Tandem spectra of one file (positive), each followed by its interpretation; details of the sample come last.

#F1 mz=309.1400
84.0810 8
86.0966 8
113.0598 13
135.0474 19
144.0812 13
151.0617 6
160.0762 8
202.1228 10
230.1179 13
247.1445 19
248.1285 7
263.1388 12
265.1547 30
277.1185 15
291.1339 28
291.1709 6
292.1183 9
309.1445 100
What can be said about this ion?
Reads as calcium adduct ion (CaC10H27N3O3S+). RT 3.1 min.

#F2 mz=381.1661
84.0811 12 C5H10N+
86.0966 14 C5H12N+
124.0759 7 C7H10NO+
144.0810 16 C10H10N+
205.0980 7 C11H13N2O2+
271.0982 7
303.1325 9 C13H21NO7+•
317.1064 7
331.1287 9 C17H19N2O5+ loss of CH6O2
335.1201 12
345.1409 9
346.1311 8
349.1020 9
349.1381 11
363.1161 18
363.1550 30 C18H23N2O6+ loss of H2O
364.1447 14
381.1666 100 precursor
What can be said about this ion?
Tentative composition C18H25N2O7+. RT 3.1 min.

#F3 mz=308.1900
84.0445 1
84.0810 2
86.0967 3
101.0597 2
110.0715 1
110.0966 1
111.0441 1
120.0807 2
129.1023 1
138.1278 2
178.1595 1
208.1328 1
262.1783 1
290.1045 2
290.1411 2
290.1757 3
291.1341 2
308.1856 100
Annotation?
Low-mass fragments fit 138.1278 C9H16N+, 120.0807 C8H10N+, 110.0966 C7H12N+, 110.0715 C5H8N3+, 101.0597 C5H9O2+, 86.0967 C5H12N+, 84.0810 C5H10N+, 84.0445 C4H6NO+. Commonly read as 120.0807 (phenylalanine immonium), 110.0715 (histidine immonium), 86.0967 (leucine or isoleucine immonium), though other structures fit. No formula scored well. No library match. RT 3.1 min.

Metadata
Source given for the study: environmental samples
Instrument: Q Exactive
Study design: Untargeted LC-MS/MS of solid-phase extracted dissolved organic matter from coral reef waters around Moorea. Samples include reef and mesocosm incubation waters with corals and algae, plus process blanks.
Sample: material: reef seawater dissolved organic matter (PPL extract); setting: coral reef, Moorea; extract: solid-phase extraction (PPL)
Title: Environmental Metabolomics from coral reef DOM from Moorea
